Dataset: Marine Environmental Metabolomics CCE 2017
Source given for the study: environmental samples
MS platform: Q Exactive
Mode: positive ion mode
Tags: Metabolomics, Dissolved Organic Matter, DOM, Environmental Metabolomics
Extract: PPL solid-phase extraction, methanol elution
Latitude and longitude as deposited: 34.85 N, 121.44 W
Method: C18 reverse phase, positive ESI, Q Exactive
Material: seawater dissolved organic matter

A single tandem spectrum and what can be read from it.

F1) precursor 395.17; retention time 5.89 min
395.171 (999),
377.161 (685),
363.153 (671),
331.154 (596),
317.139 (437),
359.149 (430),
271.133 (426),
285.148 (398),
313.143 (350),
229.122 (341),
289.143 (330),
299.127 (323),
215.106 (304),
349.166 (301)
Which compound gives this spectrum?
Unknown.
